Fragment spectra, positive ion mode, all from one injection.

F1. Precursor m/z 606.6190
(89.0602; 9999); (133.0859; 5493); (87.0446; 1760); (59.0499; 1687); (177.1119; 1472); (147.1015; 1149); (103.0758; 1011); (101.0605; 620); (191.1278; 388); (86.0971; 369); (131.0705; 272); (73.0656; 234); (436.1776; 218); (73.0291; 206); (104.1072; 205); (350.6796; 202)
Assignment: Low-mass fragments fit 89.0602 C4H9O2+, 87.0446 C4H7O2+, 59.0499 C3H7O+. Commonly read as 89.0602 (polyethylene glycol unit), though other structures fit. No confident formula. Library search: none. RT = 4.1 min

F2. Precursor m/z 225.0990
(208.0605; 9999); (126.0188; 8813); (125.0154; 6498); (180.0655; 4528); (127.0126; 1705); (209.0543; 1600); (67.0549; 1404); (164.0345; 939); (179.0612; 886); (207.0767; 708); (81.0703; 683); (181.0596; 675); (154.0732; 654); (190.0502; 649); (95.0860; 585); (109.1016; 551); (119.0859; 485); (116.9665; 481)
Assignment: Low-mass fragments fit 126.0188 C5H4NO3+, 109.1016 C8H13+, 95.0860 C7H11+, 81.0703 C6H9+, 67.0549 C5H7+. No confident formula. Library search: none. RT = 3.0 min

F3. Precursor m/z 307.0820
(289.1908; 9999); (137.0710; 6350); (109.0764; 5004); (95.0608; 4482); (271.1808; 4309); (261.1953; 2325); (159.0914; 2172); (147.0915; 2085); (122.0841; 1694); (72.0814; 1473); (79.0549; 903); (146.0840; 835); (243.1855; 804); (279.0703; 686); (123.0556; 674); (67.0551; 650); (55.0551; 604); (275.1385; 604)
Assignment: Tentative composition C16H11N4O3+. This scan alone may not settle the call. RT = 4.1 min

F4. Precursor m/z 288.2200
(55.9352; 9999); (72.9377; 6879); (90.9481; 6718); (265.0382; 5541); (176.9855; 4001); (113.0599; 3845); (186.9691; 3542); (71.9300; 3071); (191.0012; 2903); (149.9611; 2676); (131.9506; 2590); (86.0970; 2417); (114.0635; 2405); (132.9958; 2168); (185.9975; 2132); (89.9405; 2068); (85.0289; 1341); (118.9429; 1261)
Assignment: Low-mass fragments fit 86.0970 C5H12N+, 85.0289 C4H5O2+. Commonly read as 86.0970 (leucine or isoleucine immonium), though other structures fit. No confident formula. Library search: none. RT = 4.2 min

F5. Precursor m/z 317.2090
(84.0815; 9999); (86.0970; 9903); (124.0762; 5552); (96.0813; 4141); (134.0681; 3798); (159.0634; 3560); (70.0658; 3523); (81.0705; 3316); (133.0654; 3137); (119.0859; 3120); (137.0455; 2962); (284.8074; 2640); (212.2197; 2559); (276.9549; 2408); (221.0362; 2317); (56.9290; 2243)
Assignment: Low-mass fragments fit 119.0859 C9H11+, 96.0813 C6H10N+, 86.0970 C5H12N+, 84.0815 C5H10N+, 81.0705 C6H9+, 70.0658 C4H8N+. Commonly read as 86.0970 (leucine or isoleucine immonium), 84.0815 (lysine or pipecolate immonium), 70.0658 (proline immonium), though other structures fit. No confident formula. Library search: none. RT = 3.8 min

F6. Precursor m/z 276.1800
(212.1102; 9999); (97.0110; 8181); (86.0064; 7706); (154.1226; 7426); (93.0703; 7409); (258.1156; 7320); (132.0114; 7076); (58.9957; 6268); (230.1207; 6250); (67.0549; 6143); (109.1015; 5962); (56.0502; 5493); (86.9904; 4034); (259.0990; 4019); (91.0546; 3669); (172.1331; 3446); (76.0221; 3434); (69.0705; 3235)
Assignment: Ion formula C13H26NO5+; adduct and structure open. This scan alone may not settle the call. RT = 3.3 min

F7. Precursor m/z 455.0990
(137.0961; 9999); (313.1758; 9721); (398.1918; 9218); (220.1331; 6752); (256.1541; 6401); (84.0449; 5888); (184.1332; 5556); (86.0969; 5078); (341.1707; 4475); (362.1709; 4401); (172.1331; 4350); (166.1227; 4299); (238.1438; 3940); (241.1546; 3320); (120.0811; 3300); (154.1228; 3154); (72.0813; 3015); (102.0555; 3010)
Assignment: Low-mass fragments fit 120.0811 C8H10N+, 102.0555 C4H8NO2+, 86.0969 C5H12N+, 84.0449 C4H6NO+, 72.0813 C4H10N+. Commonly read as 120.0811 (phenylalanine immonium), 86.0969 (leucine or isoleucine immonium), 84.0449 (glutamate or glutamine fragment), though other structures fit. No confident formula. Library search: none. RT = 3.3 min

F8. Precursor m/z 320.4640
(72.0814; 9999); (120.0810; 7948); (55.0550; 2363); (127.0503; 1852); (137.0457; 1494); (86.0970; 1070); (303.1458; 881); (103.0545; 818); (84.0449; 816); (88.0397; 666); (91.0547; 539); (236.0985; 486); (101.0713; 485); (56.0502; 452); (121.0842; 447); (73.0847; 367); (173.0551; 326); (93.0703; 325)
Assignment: Low-mass fragments fit 120.0810 C8H10N+, 103.0545 C8H7+, 91.0547 C7H7+, 88.0397 C3H6NO2+, 86.0970 C5H12N+, 84.0449 C4H6NO+, 72.0814 C4H10N+, 55.0550 C4H7+. Commonly read as 120.0810 (phenylalanine immonium), though other structures fit. No confident formula. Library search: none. RT = 3.5 min

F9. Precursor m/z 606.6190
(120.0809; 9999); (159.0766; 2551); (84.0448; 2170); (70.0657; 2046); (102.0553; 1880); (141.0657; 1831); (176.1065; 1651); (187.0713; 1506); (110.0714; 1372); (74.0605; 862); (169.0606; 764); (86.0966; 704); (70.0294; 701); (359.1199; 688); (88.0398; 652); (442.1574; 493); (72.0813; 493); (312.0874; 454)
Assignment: Low-mass fragments fit 120.0809 C8H10N+, 102.0553 C4H8NO2+, 88.0398 C3H6NO2+, 86.0966 C5H12N+, 84.0448 C4H6NO+, 74.0605 C3H8NO+, 70.0657 C4H8N+, 70.0294 C3H4NO+. Commonly read as 120.0809 (phenylalanine immonium), 84.0448 (glutamate or glutamine fragment), 70.0657 (proline immonium), though other structures fit. Candidate ion formulas, none certain: C40H80NO2+ 0.24. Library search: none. RT = 3.2 min

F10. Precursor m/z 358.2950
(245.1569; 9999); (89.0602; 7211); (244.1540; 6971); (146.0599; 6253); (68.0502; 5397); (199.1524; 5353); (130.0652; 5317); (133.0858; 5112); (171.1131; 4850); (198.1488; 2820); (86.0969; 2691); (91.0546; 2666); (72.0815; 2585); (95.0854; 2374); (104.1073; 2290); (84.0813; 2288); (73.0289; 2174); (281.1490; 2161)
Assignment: Tentative composition C20H40NO4+. RT = 3.7 min.
Peak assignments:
- 244.1540 = C12H22NO4+ loss of C8H18
- 198.1488 = C11H20NO2+ loss of C9H20O2
- 130.0652 = C9H8N+
- 104.1073 = C5H14NO+
- 95.0854 = C7H11+
- 91.0546 = C7H7+
- 86.0969 = C5H12N+
- 84.0813 = C5H10N+
- 73.0289 = C3H5O2+
- 72.0815 = C4H10N+
- 68.0502 = C4H6N+

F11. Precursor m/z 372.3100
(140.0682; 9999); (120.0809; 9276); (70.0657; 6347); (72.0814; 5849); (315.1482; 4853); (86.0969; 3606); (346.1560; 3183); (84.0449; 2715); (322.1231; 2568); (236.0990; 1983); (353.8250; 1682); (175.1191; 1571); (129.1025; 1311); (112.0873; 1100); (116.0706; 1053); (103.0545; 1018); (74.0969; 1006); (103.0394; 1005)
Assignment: Tentative composition C21H42NO4+. This scan alone may not settle the call. RT = 3.1 min.
Peak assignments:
- 120.0809 = C8H10N+
- 116.0706 = C5H10NO2+
- 103.0545 = C8H7+
- 103.0394 = C4H7O3+
- 86.0969 = C5H12N+
- 84.0449 = C4H6NO+
- 74.0969 = C4H12N+
- 72.0814 = C4H10N+
- 70.0657 = C4H8N+

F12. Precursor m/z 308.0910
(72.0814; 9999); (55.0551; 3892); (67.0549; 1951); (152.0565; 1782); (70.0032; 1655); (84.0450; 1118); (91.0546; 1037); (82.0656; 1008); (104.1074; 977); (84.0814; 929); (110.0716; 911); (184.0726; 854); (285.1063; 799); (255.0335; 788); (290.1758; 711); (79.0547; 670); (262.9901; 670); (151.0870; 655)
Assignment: Tentative composition C10H18N3O6S+. RT = 3.3 min.
Peak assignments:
- 184.0726 = C7H10N3O3+ loss of C3H8O3S
- 152.0565 = C4H10NO5+ loss of C6H8N2OS
- 151.0870 = C8H11N2O+ loss of C2H7NO5S
- 110.0716 = C5H8N3+ loss of C5H10O6S
- 104.1074 = C5H14NO+
- 91.0546 = C7H7+
- 84.0814 = C5H10N+
- 84.0450 = C4H6NO+
- 82.0656 = C5H8N+
- 79.0547 = C6H7+
- 72.0814 = C4H10N+
- 67.0549 = C5H7+
- 55.0551 = C4H7+

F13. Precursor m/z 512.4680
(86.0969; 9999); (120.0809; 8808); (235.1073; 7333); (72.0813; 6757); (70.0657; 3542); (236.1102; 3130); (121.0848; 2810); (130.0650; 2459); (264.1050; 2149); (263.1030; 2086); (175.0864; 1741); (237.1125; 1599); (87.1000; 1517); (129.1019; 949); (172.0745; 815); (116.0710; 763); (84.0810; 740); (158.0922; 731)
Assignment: Low-mass fragments fit 120.0809 C8H10N+, 116.0710 C5H10NO2+, 86.0969 C5H12N+, 84.0810 C5H10N+, 72.0813 C4H10N+, 70.0657 C4H8N+. Commonly read as 120.0809 (phenylalanine immonium), 86.0969 (leucine or isoleucine immonium), 70.0657 (proline immonium), though other structures fit. No confident formula. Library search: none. RT = 3.2 min

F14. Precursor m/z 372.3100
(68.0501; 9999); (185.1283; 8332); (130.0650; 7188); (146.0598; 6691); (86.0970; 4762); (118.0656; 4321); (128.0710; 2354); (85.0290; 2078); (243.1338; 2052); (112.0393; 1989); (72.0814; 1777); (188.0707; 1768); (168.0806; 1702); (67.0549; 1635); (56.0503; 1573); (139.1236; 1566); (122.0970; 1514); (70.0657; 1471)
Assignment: Tentative composition C21H42NO4+. This scan alone may not settle the call. RT = 4.1 min.
Peak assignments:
- 130.0650 = C9H8N+
- 128.0710 = C6H10NO2+
- 122.0970 = C8H12N+
- 118.0656 = C8H8N+
- 112.0393 = C5H6NO2+
- 86.0970 = C5H12N+
- 85.0290 = C4H5O2+
- 72.0814 = C4H10N+
- 70.0657 = C4H8N+
- 68.0501 = C4H6N+
- 67.0549 = C5H7+
- 56.0503 = C3H6N+

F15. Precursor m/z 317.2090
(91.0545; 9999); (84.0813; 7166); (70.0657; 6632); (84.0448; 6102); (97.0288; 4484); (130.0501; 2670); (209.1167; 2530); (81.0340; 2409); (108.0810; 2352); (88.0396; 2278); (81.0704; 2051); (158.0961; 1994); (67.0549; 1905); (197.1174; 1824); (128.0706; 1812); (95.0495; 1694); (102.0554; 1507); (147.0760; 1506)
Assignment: Low-mass fragments fit 147.0760 C5H11N2O3+, 130.0501 C5H8NO3+, 108.0810 C7H10N+, 102.0554 C4H8NO2+, 91.0545 C7H7+, 88.0396 C3H6NO2+, 84.0813 C5H10N+, 84.0448 C4H6NO+, 81.0704 C6H9+, 70.0657 C4H8N+, 67.0549 C5H7+. Commonly read as 91.0545 (benzyl or tropylium), 84.0813 (lysine or pipecolate immonium), 84.0448 (glutamate or glutamine fragment), though other structures fit. No confident formula. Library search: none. RT = 3.0 min

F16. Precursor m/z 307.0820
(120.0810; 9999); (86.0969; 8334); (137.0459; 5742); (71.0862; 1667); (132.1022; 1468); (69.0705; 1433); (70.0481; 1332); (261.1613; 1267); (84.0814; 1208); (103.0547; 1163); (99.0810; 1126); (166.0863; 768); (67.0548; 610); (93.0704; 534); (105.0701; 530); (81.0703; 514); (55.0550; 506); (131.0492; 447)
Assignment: Low-mass fragments fit 120.0810 C8H10N+, 105.0701 C8H9+, 103.0547 C8H7+, 93.0704 C7H9+, 86.0969 C5H12N+, 84.0814 C5H10N+, 81.0703 C6H9+, 71.0862 C5H11+, 69.0705 C5H9+, 67.0548 C5H7+, 55.0550 C4H7+. Commonly read as 120.0810 (phenylalanine immonium), 86.0969 (leucine or isoleucine immonium), though other structures fit. No confident formula. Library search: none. RT = 3.7 min

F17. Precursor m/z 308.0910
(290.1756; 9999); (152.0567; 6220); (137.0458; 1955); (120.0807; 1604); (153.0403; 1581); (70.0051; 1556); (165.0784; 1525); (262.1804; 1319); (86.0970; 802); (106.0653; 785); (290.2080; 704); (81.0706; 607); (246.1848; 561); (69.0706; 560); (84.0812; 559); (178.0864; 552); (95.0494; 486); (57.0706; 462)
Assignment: Low-mass fragments fit 106.0653 C7H8N+, 86.0970 C5H12N+, 84.0812 C5H10N+, 81.0706 C6H9+, 69.0706 C5H9+. No confident formula. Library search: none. RT = 3.8 min

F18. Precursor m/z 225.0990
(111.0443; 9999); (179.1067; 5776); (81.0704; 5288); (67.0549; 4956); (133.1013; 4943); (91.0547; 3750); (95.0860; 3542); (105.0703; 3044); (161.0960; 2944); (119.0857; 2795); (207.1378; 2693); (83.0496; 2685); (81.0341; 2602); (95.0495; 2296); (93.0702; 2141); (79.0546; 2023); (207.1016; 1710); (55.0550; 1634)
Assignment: Low-mass fragments fit 133.1013 C10H13+, 119.0857 C9H11+, 105.0703 C8H9+, 95.0860 C7H11+, 93.0702 C7H9+, 91.0547 C7H7+, 81.0704 C6H9+, 79.0546 C6H7+, 67.0549 C5H7+, 55.0550 C4H7+. Commonly read as 91.0547 (benzyl or tropylium), though other structures fit. No confident formula. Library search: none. RT = 4.0 min

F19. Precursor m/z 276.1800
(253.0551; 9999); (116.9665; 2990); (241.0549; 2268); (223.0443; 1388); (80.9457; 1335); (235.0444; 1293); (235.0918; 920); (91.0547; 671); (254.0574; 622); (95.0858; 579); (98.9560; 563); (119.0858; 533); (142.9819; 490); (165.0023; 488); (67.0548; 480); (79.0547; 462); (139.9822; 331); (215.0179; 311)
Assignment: Tentative composition C13H26NO5+. The call may need more than this one scan. Much of the strong signal is not assigned to this ion. RT = 4.1 min

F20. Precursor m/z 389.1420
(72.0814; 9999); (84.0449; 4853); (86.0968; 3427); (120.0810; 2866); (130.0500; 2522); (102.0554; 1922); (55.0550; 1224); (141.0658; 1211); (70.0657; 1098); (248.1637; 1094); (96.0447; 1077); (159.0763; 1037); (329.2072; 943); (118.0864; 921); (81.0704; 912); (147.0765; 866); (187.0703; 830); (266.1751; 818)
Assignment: Low-mass fragments fit 120.0810 C8H10N+, 118.0864 C5H12NO2+, 102.0554 C4H8NO2+, 86.0968 C5H12N+, 84.0449 C4H6NO+, 81.0704 C6H9+, 72.0814 C4H10N+, 70.0657 C4H8N+, 55.0550 C4H7+. Commonly read as 120.0810 (phenylalanine immonium), 86.0968 (leucine or isoleucine immonium), 84.0449 (glutamate or glutamine fragment), though other structures fit. No confident formula. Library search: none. RT = 3.6 min

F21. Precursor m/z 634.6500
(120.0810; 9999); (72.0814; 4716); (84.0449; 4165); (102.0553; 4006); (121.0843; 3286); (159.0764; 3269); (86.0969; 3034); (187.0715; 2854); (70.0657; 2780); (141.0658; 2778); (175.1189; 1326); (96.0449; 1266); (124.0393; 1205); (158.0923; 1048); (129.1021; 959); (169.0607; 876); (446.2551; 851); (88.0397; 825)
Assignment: Low-mass fragments fit 120.0810 C8H10N+, 102.0553 C4H8NO2+, 88.0397 C3H6NO2+, 86.0969 C5H12N+, 84.0449 C4H6NO+, 72.0814 C4H10N+, 70.0657 C4H8N+. Commonly read as 120.0810 (phenylalanine immonium), 86.0969 (leucine or isoleucine immonium), 84.0449 (glutamate or glutamine fragment), though other structures fit. Candidate ion formulas, none certain: C42H84NO2+ 0.38. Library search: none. RT = 3.2 min

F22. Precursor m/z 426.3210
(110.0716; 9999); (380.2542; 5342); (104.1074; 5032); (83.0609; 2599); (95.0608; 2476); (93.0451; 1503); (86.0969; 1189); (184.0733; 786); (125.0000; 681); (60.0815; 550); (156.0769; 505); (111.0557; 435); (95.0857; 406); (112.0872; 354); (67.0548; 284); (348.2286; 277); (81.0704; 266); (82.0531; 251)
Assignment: Low-mass fragments fit 104.1074 C5H14NO+, 95.0608 C5H7N2+, 86.0969 C5H12N+, 83.0609 C4H7N2+, 60.0815 C3H10N+. Commonly read as 104.1074 (choline), though other structures fit. No confident formula. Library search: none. RT = 4.2 min

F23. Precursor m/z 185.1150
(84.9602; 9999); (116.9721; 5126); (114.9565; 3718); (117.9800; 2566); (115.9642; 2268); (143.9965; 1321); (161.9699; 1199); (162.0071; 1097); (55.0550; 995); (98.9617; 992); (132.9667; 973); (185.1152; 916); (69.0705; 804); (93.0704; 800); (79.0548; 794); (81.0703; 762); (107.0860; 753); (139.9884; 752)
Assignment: Likely inorganic or metal-containing ion. This scan alone may not settle the call. RT = 3.5 min

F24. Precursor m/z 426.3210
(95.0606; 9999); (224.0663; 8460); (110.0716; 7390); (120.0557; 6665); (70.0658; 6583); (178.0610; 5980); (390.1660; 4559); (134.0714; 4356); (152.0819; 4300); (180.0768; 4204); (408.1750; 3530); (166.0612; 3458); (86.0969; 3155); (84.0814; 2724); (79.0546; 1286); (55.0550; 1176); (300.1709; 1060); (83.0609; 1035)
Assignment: Low-mass fragments fit 95.0606 C5H7N2+, 86.0969 C5H12N+, 84.0814 C5H10N+, 83.0609 C4H7N2+, 79.0546 C6H7+, 70.0658 C4H8N+, 55.0550 C4H7+. Commonly read as 86.0969 (leucine or isoleucine immonium), 84.0814 (lysine or pipecolate immonium), 70.0658 (proline immonium), though other structures fit. No confident formula. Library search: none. RT = 3.1 min

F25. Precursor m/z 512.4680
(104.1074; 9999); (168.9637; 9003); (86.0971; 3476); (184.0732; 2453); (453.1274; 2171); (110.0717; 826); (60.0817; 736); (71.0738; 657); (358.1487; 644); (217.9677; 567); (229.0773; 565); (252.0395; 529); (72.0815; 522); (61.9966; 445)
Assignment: Low-mass fragments fit 104.1074 C5H14NO+, 86.0971 C5H12N+, 72.0815 C4H10N+, 60.0817 C3H10N+. Commonly read as 104.1074 (choline), though other structures fit. No confident formula. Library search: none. RT = 4.0 min

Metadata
Organism or sample type: Papio
MS platform: Q Exactive
Preparation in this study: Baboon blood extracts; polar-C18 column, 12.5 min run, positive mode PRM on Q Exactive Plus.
This injection: method: polar-C18, positive PRM, Q Exactive Plus; material: blood
Title: Massive UTEP BB Pos PRM 04192019
Accession: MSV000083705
